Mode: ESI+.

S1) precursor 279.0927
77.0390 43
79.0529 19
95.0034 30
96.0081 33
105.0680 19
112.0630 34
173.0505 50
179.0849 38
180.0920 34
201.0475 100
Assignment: Ion formula C18H16OP+; adduct and structure open. It comes off at 204 s.

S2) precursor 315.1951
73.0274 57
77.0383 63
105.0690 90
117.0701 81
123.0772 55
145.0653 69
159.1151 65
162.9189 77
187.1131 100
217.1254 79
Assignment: Ion formula C20H27O3+; adduct and structure open. It comes off at 202 s.

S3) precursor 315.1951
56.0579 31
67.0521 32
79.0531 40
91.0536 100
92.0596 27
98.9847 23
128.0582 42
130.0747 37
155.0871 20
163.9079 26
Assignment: Ion formula C20H27O3+; adduct and structure open. Some main peaks are unassigned, so the spectrum may be mixed. It comes off at 202 s.

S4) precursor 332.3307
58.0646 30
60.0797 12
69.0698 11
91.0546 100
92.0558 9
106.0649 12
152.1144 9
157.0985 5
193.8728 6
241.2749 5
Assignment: [M]+ of C23H42N; a weak lead is Benzyl-dimethyl-tetradecylammonium, CCCCCCCCCCCCCC[N+](C)(C)Cc1ccccc1 or something close to it. (p = 0.53). It comes off at 198 s.
Possible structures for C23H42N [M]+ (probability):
- Benzyl-dimethyl-tetradecylammonium, CCCCCCCCCCCCCC[N+](C)(C)Cc1ccccc1: 0.53
- dodecyl-dimethyl-(1-phenylpropan-2-yl)azanium, CCCCCCCCCCCC[N+](C)(C)C(C)Cc1ccccc1: 0.04
- dodecyl-dimethyl-(1-phenylpropyl)azanium, CCCCCCCCCCCC[N+](C)(C)C(CC)c1ccccc1: 0.03
- not listed: 0.40
Assigned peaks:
- m/z 58.0646 C3H8N+
- m/z 69.0698 C5H9+
- m/z 91.0546 C7H7+
- m/z 106.0649 C7H8N+

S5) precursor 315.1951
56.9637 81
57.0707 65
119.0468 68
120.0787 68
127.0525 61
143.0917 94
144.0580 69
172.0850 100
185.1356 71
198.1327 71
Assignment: Ion formula probably C20H27O3+. Some main peaks are unassigned, so the spectrum may be mixed. It comes off at 196 s.

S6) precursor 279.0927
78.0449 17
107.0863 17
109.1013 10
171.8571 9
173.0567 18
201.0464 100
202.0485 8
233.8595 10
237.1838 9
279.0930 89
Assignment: Likely Triphenylphosphine oxide, O=P(c1ccccc1)(c1ccccc1)c1ccccc1 (C18H15OP, [M+H]+). Class: Benzene and substituted derivatives. (p = 0.84). It comes off at 198 s.
Possible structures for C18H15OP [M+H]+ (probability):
- Triphenylphosphine oxide, O=P(c1ccccc1)(c1ccccc1)c1ccccc1: 0.84
- 4-diphenylphosphanylphenol, Oc1ccc(P(c2ccccc2)c2ccccc2)cc1: 0.04
- not listed: 0.12
Assigned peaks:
- m/z 201.0464 C12H10OP+ (*P(=O)(c1ccccc1)c1ccccc1)
- m/z 279.0930 C18H16OP+ precursor

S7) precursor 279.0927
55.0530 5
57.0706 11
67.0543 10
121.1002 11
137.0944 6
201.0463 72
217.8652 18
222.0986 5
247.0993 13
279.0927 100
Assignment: Tentatively Triphenylphosphine oxide, O=P(c1ccccc1)(c1ccccc1)c1ccccc1 (C18H15OP, [M+H]+). Class: Benzene and substituted derivatives. (p = 0.56). It comes off at 204 s.
Possible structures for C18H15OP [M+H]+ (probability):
- Triphenylphosphine oxide, O=P(c1ccccc1)(c1ccccc1)c1ccccc1: 0.56
- not listed: 0.44
Assigned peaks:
- m/z 201.0463 C12H10OP+ (loss of C6H6)
- m/z 279.0927 C18H16OP+ precursor

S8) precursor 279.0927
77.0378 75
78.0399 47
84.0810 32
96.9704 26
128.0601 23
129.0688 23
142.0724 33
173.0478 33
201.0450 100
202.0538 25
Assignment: Precursor loses C6H6 to 201.0450. By mass alone: 84.0810 C5H10N+, 77.0378 C6H5+. It comes off at 199 s.

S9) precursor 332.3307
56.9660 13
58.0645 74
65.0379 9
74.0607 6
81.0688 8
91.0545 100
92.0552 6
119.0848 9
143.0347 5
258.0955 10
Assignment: [M]+ of C23H42N; a weak lead is Benzyl-dimethyl-tetradecylammonium, CCCCCCCCCCCCCC[N+](C)(C)Cc1ccccc1 or something close to it. Class: Benzene and substituted derivatives. (p = 0.54). It comes off at 198 s.
Possible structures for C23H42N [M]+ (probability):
- Benzyl-dimethyl-tetradecylammonium, CCCCCCCCCCCCCC[N+](C)(C)Cc1ccccc1: 0.54
- dodecyl-dimethyl-(1-phenylpropan-2-yl)azanium, CCCCCCCCCCCC[N+](C)(C)C(C)Cc1ccccc1: 0.04
- dodecyl-dimethyl-(1-phenylpropyl)azanium, CCCCCCCCCCCC[N+](C)(C)C(CC)c1ccccc1: 0.03
- not listed: 0.39
Assigned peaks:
- m/z 58.0645 C3H8N+
- m/z 65.0379 C5H5+
- m/z 91.0545 C7H7+
- m/z 119.0848 C9H11+

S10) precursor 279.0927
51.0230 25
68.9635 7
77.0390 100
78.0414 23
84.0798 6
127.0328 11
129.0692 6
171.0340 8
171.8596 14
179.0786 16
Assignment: Ion formula C18H16OP+; adduct and structure open. A better scan would help confirm this. It comes off at 197 s.

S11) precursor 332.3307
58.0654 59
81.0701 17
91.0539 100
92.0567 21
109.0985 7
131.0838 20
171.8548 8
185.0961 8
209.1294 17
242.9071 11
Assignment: [M]+ of C23H42N; a weak lead is Benzyl-dimethyl-tetradecylammonium, CCCCCCCCCCCCCC[N+](C)(C)Cc1ccccc1 or something close to it. Class: Benzene and substituted derivatives. A better scan would help confirm this. (p = 0.56). It comes off at 199 s.
Possible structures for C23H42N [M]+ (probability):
- Benzyl-dimethyl-tetradecylammonium, CCCCCCCCCCCCCC[N+](C)(C)Cc1ccccc1: 0.56
- not listed: 0.44
Assigned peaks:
- m/z 58.0654 C3H8N+
- m/z 81.0701 C6H9+
- m/z 91.0539 C7H7+

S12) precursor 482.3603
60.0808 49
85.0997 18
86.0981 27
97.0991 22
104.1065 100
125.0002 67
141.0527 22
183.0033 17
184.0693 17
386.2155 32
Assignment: Ion formula C24H53NO6P+; adduct and structure open. A better scan would help confirm this. It comes off at 201 s.

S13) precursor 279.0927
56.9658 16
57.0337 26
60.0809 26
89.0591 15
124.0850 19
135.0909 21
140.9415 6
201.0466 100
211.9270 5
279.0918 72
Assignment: Likely Triphenylphosphine oxide, O=P(c1ccccc1)(c1ccccc1)c1ccccc1 (C18H15OP, [M+H]+). It comes off at 197 s.

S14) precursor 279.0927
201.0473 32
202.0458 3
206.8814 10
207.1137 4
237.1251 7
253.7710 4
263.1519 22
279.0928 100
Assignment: Ion formula probably C18H16OP+. It comes off at 199 s.

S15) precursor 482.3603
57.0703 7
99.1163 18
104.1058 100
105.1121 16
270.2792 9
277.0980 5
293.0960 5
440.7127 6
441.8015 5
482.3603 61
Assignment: Ion formula C24H53NO6P+; adduct and structure open. A better scan would help confirm this. It comes off at 197 s.

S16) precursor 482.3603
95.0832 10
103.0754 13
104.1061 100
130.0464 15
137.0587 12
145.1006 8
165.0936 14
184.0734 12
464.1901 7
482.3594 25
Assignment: Likely the lipid LPC O-16:0 (C24H52NO6P, [M+H]+). A better scan would help confirm this. (p = 0.85). It comes off at 201 s.
Assigned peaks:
- m/z 103.0754 C5H11O2+
- m/z 104.1061 C5H14NO+
- m/z 137.0587 C8H9O2+
- m/z 145.1006 C11H13+
- m/z 184.0734 C5H15NO4P+
- m/z 482.3594 C24H53NO6P+ precursor

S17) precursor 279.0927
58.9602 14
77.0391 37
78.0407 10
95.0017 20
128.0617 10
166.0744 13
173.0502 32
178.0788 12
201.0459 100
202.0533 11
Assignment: Likely Triphenylphosphine oxide, O=P(c1ccccc1)(c1ccccc1)c1ccccc1 (C18H15OP, [M+H]+). It comes off at 201 s.

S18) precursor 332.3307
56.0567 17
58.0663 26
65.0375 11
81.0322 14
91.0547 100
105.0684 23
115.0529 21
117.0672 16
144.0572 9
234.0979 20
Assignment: Ion formula C23H42N+; adduct and structure open. It comes off at 200 s.

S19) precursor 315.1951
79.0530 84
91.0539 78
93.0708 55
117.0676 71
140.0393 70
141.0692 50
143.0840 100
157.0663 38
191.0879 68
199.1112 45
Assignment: Ion formula probably C20H27O3+. It comes off at 196 s.

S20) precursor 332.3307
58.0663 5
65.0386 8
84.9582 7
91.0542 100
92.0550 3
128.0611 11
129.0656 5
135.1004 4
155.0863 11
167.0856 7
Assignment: [M]+ of C23H42N; a weak lead is Benzyl-dimethyl-tetradecylammonium, CCCCCCCCCCCCCC[N+](C)(C)Cc1ccccc1 or something close to it. Class: Benzene and substituted derivatives. (p = 0.53). It comes off at 198 s.
Possible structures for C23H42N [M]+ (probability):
- Benzyl-dimethyl-tetradecylammonium, CCCCCCCCCCCCCC[N+](C)(C)Cc1ccccc1: 0.53
- dodecyl-dimethyl-(1-phenylpropan-2-yl)azanium, CCCCCCCCCCCC[N+](C)(C)C(C)Cc1ccccc1: 0.04
- dodecyl-dimethyl-(1-phenylpropyl)azanium, CCCCCCCCCCCC[N+](C)(C)C(CC)c1ccccc1: 0.03
- not listed: 0.40
Assigned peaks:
- m/z 65.0386 C5H5+
- m/z 91.0542 C7H7+

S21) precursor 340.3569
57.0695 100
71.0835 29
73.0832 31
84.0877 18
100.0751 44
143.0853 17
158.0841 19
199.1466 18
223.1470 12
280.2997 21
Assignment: Ion formula probably C22H46NO+. (p = 0.81). It comes off at 204 s.
Possible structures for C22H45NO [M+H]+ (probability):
- Docosanamide, CCCCCCCCCCCCCCCCCCCCCC(N)=O: 0.35
- not listed: 0.65
Assigned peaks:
- m/z 57.0695 C4H9+
- m/z 100.0751 C5H10NO+
- m/z 280.2997 C19H38N+ (loss of C3H8O)

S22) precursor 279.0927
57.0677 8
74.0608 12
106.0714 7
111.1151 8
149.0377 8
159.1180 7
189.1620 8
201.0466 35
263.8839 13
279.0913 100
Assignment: Precursor loses C6H6 to 201.0466. By mass alone: 74.0608 C3H8NO+. It comes off at 203 s.

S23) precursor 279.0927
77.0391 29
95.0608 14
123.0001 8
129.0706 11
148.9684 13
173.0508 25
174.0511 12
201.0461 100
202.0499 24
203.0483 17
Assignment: [M+H]+ of C18H15OP; a weak lead is Triphenylphosphine oxide, O=P(c1ccccc1)(c1ccccc1)c1ccccc1 or something close to it. Class: Benzene and substituted derivatives. (p = 0.52). It comes off at 198 s.
Possible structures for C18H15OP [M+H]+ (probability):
- Triphenylphosphine oxide, O=P(c1ccccc1)(c1ccccc1)c1ccccc1: 0.33
- not listed: 0.67
Assigned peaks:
- m/z 123.0001 C6H4OP+
- m/z 201.0461 C12H10OP+ (loss of C6H6)

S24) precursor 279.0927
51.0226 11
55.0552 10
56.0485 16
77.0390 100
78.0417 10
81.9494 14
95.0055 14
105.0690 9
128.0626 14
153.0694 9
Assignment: Ion formula C18H16OP+; adduct and structure open. A better scan would help confirm this. It comes off at 202 s.

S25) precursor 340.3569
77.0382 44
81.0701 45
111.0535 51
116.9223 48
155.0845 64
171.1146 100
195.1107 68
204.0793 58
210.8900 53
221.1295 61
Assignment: Ion formula probably C22H46NO+. A better scan would help confirm this. Some main peaks are unassigned, so the spectrum may be mixed. It comes off at 204 s.

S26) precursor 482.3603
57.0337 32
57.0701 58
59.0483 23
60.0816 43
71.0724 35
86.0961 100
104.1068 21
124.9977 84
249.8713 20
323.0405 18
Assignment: C24H53NO6P+; most likely C24H52NO6P as [M+H]+. No structure assigned. Class: Glycerophospholipids. (p = 0.74). It comes off at 197 s.
Assigned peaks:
- m/z 57.0337 C3H5O+
- m/z 57.0701 C4H9+
- m/z 59.0483 C3H7O+
- m/z 60.0816 C3H10N+
- m/z 86.0961 C5H12N+
- m/z 104.1068 C5H14NO+

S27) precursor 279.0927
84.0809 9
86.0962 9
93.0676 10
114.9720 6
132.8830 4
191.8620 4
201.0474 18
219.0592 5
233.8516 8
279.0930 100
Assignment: By mass alone: 86.0962 C5H12N+, 84.0809 C5H10N+. It comes off at 201 s.

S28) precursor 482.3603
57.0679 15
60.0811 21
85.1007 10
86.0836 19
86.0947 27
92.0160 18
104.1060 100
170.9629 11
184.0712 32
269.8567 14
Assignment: Ion formula C24H53NO6P+; adduct and structure open. A better scan would help confirm this. It comes off at 197 s.

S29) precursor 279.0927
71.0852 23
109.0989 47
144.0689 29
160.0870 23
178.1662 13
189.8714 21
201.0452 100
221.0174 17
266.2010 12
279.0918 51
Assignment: Tentatively Triphenylphosphine oxide, O=P(c1ccccc1)(c1ccccc1)c1ccccc1 (C18H15OP, [M+H]+). It comes off at 201 s.

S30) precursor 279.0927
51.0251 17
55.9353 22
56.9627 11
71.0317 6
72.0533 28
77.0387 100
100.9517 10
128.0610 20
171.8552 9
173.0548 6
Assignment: Ion formula C18H16OP+; adduct and structure open. It comes off at 198 s.

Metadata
Organism or sample type: Tunicata
Instrument: 6545 Q-TOF LC/MS
Preparation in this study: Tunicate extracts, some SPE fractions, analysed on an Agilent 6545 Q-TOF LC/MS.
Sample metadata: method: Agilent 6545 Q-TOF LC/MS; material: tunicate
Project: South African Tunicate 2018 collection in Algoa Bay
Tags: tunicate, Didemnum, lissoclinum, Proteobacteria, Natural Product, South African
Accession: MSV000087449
